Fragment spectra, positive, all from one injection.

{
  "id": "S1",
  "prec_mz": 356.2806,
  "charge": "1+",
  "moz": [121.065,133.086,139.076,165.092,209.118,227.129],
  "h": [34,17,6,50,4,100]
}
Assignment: [M+NH4]+ of C20H34O4; best candidate, uncertain: CC(C)(C)CC(C)(C)c1ccc(OCCOCCOCCO)cc1. Class: Benzene and substituted derivatives. Confidence 0.65. Eluted at 384 s.
Chance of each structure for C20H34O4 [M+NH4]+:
CC(C)(C)CC(C)(C)c1ccc(OCCOCCOCCO)cc1: 0.65
CCCCCC(C)(C)c1ccc(OCCOCCOCCO)cc1: 0.06
something else: 0.29
Fragment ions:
227.129: C12H19O4+
165.092: C10H13O2+
139.076: C8H11O2+
121.065: C8H9O+

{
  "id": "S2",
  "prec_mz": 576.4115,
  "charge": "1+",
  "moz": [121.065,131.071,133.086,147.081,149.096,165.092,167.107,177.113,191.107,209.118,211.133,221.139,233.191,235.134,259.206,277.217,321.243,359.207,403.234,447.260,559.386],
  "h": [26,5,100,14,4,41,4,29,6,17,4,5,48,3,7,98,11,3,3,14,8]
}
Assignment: [M+NH4]+ of C30H54O9; best candidate, uncertain: Anapoe-X-114, CC(C)(C)CC(C)(C)c1ccc(OCCOCCOCCOCCOCCOCCOCCOCCO)cc1. Class: Benzene and substituted derivatives. Confidence 0.61. Eluted at 357 s.
Chance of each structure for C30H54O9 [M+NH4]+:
Anapoe-X-114, CC(C)(C)CC(C)(C)c1ccc(OCCOCCOCCOCCOCCOCCOCCOCCO)cc1: 0.61
something else: 0.39
Fragment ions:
559.386: C30H55O9+ loss of NH3
447.260: C22H39O9+
277.217: C18H29O2+
259.206: C18H27O+
233.191: C16H25O+
221.139: C10H21O5+
209.118: C12H17O3+
191.107: C12H15O2+
177.113: C8H17O4+
165.092: C10H13O2+
149.096: C10H13O+
147.081: C10H11O+
133.086: C6H13O3+
131.071: C6H11O3+
121.065: C8H9O+

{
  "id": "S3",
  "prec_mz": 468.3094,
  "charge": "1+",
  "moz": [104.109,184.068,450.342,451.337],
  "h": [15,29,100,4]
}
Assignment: Ion formula C22H47NO7P+; adduct and structure open. Some main peaks are unassigned, so the spectrum may be mixed. Eluted at 381 s.

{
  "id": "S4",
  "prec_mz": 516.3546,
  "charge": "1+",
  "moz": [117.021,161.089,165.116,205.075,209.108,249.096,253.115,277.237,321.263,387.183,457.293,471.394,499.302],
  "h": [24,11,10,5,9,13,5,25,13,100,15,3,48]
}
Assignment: Best ion formula, uncertain: C27H50NO8+. A better scan would help confirm this. Some main peaks are unassigned, so the spectrum may be mixed. Eluted at 385 s.

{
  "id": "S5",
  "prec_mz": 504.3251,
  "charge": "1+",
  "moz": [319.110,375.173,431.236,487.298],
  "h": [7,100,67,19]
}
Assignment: Best ion formula, uncertain: C29H47NO4P+. Confidence 0.59. Eluted at 363 s.
Chance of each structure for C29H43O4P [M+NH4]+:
CC(C)(C)c1cc2c(c(C(C)(C)C)c1)OP(=O)(O)Oc1c(cc(C(C)(C)C)cc1C(C)(C)C)C2: 0.47
something else: 0.53
Fragment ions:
487.298: C29H44O4P+ loss of NH3
431.236: C25H36O4P+ loss of C4H11N
375.173: C21H28O4P+
319.110: C17H20O4P+

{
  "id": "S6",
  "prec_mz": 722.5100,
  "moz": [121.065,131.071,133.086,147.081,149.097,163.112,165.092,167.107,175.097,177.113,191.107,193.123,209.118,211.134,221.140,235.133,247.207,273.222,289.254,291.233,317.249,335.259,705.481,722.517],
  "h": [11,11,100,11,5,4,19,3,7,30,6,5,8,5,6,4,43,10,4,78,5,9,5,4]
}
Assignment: [M+NH4]+ of C37H68O12; a weak lead is CCCCCCCCCc1ccc(OCCOCCOCCOCCOCCOCCOCCOCCOCCOCCOCCO)cc1 or something close to it. Class: Phenol ethers. Confidence 0.53. Eluted at 382 s.
Chance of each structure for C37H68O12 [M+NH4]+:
CCCCCCCCCc1ccc(OCCOCCOCCOCCOCCOCCOCCOCCOCCOCCOCCO)cc1: 0.39
CCCCCCC(C)(C)c1ccc(OCCOCCOCCOCCOCCOCCOCCOCCOCCOCCOCCO)cc1: 0.05
CCC(C)CCC(CC)c1ccc(OCCOCCOCCOCCOCCOCCOCCOCCOCCOCCOCCO)cc1: 0.05
CCCCCC(C)(CC)c1ccc(OCCOCCOCCOCCOCCOCCOCCOCCOCCOCCOCCO)cc1: 0.04
something else: 0.47
Fragment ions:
705.481: C37H69O12+ loss of NH3
335.259: C21H35O3+
317.249: C21H33O2+
291.233: C19H31O2+
289.254: C20H33O+
273.222: C19H29O+
247.207: C17H27O+
221.140: C10H21O5+
211.134: C12H19O3+
209.118: C12H17O3+
193.123: C12H17O2+
191.107: C12H15O2+
177.113: C8H17O4+
175.097: C8H15O4+
165.092: C10H13O2+
149.097: C10H13O+
147.081: C10H11O+
133.086: C6H13O3+
131.071: C6H11O3+
121.065: C8H9O+

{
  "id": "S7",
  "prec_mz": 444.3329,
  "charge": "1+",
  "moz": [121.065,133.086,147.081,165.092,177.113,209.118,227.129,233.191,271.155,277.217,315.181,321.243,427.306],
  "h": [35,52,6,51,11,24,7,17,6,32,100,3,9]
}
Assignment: Likely CC(C)(C)CC(C)(C)c1ccc(OCCOCCOCCOCCOCCO)cc1 (C24H42O6, [M+NH4]+). Class: Benzene and substituted derivatives. Confidence 0.71. Eluted at 369 s.
Chance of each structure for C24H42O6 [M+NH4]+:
CC(C)(C)CC(C)(C)c1ccc(OCCOCCOCCOCCOCCO)cc1: 0.71
CCCCCC(C)(C)c1ccc(OCCOCCOCCOCCOCCO)cc1: 0.04
something else: 0.25
Fragment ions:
427.306: C24H43O6+ loss of NH3
315.181: C16H27O6+
271.155: C14H23O5+
233.191: C16H25O+
227.129: C12H19O4+
209.118: C12H17O3+
165.092: C10H13O2+
147.081: C10H11O+
121.065: C8H9O+

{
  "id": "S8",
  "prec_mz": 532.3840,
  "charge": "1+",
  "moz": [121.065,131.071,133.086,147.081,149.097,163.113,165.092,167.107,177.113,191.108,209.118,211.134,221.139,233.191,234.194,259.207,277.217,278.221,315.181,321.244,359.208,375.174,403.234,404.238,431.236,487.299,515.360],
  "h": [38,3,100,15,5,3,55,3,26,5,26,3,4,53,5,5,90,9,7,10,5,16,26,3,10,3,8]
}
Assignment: Likely CC(C)(C)CC(C)(C)c1ccc(OCCOCCOCCOCCOCCOCCOCCO)cc1 (C28H50O8, [M+NH4]+). Class: Benzene and substituted derivatives. Confidence 0.73. Eluted at 354 s.
Chance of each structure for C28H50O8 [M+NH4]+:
CC(C)(C)CC(C)(C)c1ccc(OCCOCCOCCOCCOCCOCCOCCO)cc1: 0.73
something else: 0.27
Fragment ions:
515.360: C28H51O8+ loss of NH3
403.234: C20H35O8+
359.208: C18H31O7+
315.181: C16H27O6+
277.217: C18H29O2+
259.207: C18H27O+
233.191: C16H25O+
209.118: C12H17O3+
191.108: C12H15O2+
165.092: C10H13O2+
149.097: C10H13O+
147.081: C10H11O+
121.065: C8H9O+

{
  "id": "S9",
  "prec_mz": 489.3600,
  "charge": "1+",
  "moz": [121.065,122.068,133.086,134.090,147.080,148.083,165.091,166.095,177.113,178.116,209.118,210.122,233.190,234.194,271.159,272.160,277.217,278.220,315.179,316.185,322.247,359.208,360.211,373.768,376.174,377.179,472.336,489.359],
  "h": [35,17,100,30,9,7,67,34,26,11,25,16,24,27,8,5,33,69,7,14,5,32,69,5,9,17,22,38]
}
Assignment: Ion formula C26H50NO7+; adduct and structure open. The selected precursor is its M+1 isotope peak. Eluted at 364 s.

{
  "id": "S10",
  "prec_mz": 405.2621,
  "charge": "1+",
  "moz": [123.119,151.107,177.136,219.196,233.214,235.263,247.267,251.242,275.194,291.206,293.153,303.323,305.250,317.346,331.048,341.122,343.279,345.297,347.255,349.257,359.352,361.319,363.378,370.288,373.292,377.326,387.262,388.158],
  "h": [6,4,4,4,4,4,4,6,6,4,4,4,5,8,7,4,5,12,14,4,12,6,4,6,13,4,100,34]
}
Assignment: Best ion formula, uncertain: C22H38NaO5+. Another ion of the same compound would help confirm this. Eluted at 386 s.

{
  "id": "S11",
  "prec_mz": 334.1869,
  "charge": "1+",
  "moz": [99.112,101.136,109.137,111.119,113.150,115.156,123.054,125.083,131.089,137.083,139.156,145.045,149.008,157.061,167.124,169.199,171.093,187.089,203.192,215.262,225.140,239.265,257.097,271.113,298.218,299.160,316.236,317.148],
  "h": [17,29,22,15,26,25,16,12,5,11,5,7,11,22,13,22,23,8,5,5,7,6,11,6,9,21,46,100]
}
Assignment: Ion formula C15H28NO7+; adduct and structure open. A better scan would help confirm this. Some main peaks are unassigned, so the spectrum may be mixed. Eluted at 356 s.

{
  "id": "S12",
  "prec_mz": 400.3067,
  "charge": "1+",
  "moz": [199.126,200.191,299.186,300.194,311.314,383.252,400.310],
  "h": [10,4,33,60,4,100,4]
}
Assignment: Best ion formula, uncertain: C22H42NO5+. A better scan would help confirm this. Some main peaks are unassigned, so the spectrum may be mixed. Eluted at 385 s.

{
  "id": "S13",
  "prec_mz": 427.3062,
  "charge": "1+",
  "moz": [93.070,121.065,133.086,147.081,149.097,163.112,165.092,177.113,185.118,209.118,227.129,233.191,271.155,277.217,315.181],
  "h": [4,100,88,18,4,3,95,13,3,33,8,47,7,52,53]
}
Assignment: [M+H]+ of C24H42O6; best candidate, uncertain: CC(C)(C)CC(C)(C)c1ccc(OCCOCCOCCOCCOCCO)cc1. Class: Benzene and substituted derivatives. Confidence 0.69. Eluted at 370 s.
Chance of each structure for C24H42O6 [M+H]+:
CC(C)(C)CC(C)(C)c1ccc(OCCOCCOCCOCCOCCO)cc1: 0.69
CCCCCC(C)(C)c1ccc(OCCOCCOCCOCCOCCO)cc1: 0.04
something else: 0.27
Fragment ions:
315.181: C16H27O6+
277.217: C18H29O2+
271.155: C14H23O5+
233.191: C16H25O+
227.129: C12H19O4+
209.118: C12H17O3+
165.092: C10H13O2+
147.081: C10H11O+
121.065: C8H9O+

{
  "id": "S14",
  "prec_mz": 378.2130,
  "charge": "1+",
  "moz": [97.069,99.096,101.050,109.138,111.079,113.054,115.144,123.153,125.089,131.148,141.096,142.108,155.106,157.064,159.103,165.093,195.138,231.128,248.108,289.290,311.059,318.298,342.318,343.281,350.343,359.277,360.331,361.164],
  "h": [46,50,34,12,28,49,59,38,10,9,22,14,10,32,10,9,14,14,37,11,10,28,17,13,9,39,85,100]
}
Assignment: By mass alone: 159.103 C8H15O3+. No formula scored well. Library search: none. Eluted at 373 s.

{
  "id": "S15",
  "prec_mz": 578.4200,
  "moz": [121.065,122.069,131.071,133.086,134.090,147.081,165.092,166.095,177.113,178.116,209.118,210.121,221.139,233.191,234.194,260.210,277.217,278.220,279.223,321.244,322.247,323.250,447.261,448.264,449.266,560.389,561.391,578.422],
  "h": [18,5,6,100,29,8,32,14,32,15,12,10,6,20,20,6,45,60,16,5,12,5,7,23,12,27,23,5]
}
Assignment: By mass alone: 133.086 C6H13O3+, 131.071 C6H11O3+, 121.065 C8H9O+. No formula scored well. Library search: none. Eluted at 353 s.

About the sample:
Species: Homo sapiens
Mass spectrometer: LTQ Velos ETD
Clinical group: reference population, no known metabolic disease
Material: blood plasma
Method: LC-MS/MS lipidomics positive mode
Data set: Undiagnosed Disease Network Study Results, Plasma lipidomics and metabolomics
